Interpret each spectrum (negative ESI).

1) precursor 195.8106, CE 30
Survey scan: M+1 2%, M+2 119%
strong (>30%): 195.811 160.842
Reads as inorganic or metal-containing ion. This scan alone may not settle the call. Observed at 6 s.

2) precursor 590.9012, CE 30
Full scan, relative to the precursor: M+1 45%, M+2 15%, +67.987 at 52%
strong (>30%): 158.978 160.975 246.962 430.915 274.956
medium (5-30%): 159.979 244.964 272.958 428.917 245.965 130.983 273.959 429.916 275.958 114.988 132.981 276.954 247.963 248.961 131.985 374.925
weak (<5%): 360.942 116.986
Reads as inorganic or metal-containing ion. Observed at 32 s.

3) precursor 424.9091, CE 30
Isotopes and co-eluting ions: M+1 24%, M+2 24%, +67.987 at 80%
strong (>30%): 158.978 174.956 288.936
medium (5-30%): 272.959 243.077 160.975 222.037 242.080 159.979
Reads as inorganic or metal-containing ion. Observed at 34 s.

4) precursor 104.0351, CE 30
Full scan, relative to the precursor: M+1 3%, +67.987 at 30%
strong (>30%): 104.035 [precursor] 74.025 [C2H4NO2- glycinate]
Likely SERINE, NC(CO)C(=O)O (C3H7NO3, [M-H]-). Class: Carboxylic acids and derivatives. This scan alone may not settle the call. Observed at 36 s.
Possible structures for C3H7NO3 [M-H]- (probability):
- 0.85 SERINE, NC(CO)C(=O)O
- 0.15 something else

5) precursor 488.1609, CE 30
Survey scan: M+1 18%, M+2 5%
strong (>30%): 146.046 [C5H8NO4-] 132.030 [C4H6NO4-]
medium (5-30%): 128.035 [C5H6NO3-]
weak (<5%): 102.056 [C4H8NO2-]
Tentative composition C17H30NO15-. This ion alone may not settle the call. Observed at 38 s.

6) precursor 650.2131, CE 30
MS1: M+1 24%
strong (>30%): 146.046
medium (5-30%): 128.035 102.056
Formula candidates: C36H32N3O9- (94% of fragment height). Fragments with one fitting formula: 146.046 C5H8NO4-, 128.035 C5H6NO3-, 102.056 C4H8NO2-. Observed at 39 s.

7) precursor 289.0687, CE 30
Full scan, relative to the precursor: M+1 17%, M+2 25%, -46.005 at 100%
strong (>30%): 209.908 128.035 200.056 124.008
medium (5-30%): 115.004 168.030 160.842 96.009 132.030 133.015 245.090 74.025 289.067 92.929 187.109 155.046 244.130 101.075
Fragments with one fitting formula: 155.046 C6H7N2O3-, 128.035 C5H6NO3-, 96.009 C4H2NO2-, 74.025 C2H4NO2-. Observed at 44 s.

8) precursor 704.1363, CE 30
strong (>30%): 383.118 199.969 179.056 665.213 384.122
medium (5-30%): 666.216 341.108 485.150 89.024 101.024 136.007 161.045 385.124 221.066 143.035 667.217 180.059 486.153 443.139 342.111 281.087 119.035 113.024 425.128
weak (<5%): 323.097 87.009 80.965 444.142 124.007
Fragments with one fitting formula: 161.045 C6H9O5-, 143.035 C6H7O4-, 119.035 C4H7O4-, 113.024 C5H5O3-, 101.024 C4H5O3-, 89.024 C3H5O3-. Often a marker: 89.024 (lactate); isomers are possible. The spectrum may be mixed. Observed at 44 s.

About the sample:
Source: Mus musculus
Instrument: Thermo Orbitrap Exploris 120
Run details: time: 8 weeks; strain: C57BL/6J; extract: 80% methanol-water; material: ileal contents; dose: 24 mg/kg; treatment: sodium fluoride (gavage)
Dataset: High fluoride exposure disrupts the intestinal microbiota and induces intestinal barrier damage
